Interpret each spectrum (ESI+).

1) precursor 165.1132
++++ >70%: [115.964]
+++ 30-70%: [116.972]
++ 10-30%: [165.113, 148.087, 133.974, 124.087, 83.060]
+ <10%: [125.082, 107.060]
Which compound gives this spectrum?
Best ion formula, uncertain: C8H13N4+. This scan alone may not settle the call. Much of the strong signal is not assigned to this ion. RT = 629 s

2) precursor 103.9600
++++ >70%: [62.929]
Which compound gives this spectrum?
Reads as inorganic or metal-containing ion. This scan alone may not settle the call. RT = 639 s

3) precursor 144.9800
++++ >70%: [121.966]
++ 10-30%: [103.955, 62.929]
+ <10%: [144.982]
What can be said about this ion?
Reads as inorganic or metal-containing ion. This scan alone may not settle the call. RT = 640 s

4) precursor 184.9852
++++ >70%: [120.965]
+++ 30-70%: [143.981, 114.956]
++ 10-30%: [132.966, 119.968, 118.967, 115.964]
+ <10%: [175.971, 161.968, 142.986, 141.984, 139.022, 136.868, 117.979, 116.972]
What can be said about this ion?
Reads as inorganic or metal-containing ion. RT = 641 s

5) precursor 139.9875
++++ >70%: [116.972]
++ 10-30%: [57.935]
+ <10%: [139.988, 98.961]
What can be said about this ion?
Reads as inorganic or metal-containing ion. RT = 648 s

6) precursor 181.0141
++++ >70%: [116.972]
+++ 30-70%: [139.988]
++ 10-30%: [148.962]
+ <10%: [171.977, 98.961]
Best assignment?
Reads as inorganic or metal-containing ion. RT = 648 s

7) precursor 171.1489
++++ >70%: [171.149 [C9H19N2O+ (precursor)], 89.071 [C3H9N2O+ loss of C6H10]]
+++ 30-70%: [72.045 [C3H6NO+ loss of C6H13N]]
++ 10-30%: [116.972]
+ <10%: [148.961, 139.988, 83.086 [C6H11+ loss of C3H8N2O]]
Best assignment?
[M+H]+ of C9H18N2O; best candidate, uncertain: 3-Cyclohexyl-1,1-dimethylurea, CN(C)C(=O)NC1CCCCC1. RT = 653 s.
Possible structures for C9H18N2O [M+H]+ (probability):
  3-Cyclohexyl-1,1-dimethylurea, CN(C)C(=O)NC1CCCCC1, p=0.57
  other, p=0.43

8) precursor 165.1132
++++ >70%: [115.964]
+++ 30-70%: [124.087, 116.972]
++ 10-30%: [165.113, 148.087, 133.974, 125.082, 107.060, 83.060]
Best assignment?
Composition C8H13N4+; not identified further. This scan alone may not settle the call. Much of the strong signal is not assigned to this ion. RT = 659 s

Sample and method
Organism: Mus musculus
Mass spectrometer: Q Exactive
Preparation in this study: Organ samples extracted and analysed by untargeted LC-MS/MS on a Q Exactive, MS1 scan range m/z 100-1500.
Sample metadata: material: lung; sex: female
Dataset: ABX 3D Mouse Plates 22-28
Keywords: 3DMouse
